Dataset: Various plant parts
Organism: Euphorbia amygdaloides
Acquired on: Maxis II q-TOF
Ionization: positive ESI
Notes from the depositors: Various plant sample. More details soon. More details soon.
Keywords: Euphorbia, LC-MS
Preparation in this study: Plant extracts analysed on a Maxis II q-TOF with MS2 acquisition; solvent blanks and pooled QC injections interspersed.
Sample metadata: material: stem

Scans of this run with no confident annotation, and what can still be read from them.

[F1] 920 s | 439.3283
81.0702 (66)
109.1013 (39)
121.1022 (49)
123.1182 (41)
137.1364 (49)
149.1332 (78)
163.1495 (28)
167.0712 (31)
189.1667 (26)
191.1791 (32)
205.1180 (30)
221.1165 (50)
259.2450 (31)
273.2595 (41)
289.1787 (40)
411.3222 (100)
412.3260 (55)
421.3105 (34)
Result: Small ions: 163.1495 C12H19+, 149.1332 C11H17+, 123.1182 C9H15+, 121.1022 C9H13+, 81.0702 C6H9+.

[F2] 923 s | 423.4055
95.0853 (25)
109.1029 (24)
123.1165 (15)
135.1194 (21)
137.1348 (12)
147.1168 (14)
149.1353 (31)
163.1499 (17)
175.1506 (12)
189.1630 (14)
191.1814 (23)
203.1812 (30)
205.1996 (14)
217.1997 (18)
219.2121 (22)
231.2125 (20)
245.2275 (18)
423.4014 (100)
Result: Unknown.

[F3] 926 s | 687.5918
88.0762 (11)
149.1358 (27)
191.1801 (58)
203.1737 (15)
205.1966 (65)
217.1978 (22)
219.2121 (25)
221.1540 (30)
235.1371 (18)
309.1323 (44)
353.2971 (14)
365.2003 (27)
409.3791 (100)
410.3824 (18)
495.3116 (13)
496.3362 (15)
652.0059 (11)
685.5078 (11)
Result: Tentative composition C44H79O5+. This scan alone may not settle the call. Some main peaks are unassigned, so the spectrum may be mixed.

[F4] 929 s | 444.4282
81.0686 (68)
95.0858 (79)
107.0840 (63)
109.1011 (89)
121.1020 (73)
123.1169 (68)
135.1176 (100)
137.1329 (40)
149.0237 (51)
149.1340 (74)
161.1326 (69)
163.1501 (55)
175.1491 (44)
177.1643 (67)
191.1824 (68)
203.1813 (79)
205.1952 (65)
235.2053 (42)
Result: Small ions: 149.1340 C11H17+, 137.1329 C10H17+, 135.1176 C10H15+, 121.1020 C9H13+.

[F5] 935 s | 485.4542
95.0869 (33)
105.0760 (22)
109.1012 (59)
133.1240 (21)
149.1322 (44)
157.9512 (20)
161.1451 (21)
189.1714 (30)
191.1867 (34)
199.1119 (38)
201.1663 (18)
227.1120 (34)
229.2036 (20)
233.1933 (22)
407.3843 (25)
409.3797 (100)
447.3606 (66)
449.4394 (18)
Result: Small ions: 95.0869 C7H11+.

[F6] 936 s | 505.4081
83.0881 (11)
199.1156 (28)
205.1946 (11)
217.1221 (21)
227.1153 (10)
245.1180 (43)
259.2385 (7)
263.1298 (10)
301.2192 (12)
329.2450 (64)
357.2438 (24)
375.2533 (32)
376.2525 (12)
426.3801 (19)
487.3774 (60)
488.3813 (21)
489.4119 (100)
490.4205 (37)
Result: Tentative formulas, best first: C29H53N4O3+, score 0.41.

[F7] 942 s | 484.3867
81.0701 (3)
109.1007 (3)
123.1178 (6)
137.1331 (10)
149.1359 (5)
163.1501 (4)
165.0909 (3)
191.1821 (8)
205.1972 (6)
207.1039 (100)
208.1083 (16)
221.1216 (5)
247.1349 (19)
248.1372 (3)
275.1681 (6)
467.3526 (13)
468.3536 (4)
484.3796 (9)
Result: Tentative composition C29H55ClNO2+. This scan alone may not settle the call.

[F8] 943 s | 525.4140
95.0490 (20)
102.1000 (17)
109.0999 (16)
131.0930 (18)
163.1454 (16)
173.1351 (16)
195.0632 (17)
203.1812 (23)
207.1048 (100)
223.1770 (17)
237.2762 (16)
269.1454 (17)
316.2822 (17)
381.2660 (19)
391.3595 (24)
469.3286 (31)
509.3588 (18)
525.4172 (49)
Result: Unknown.
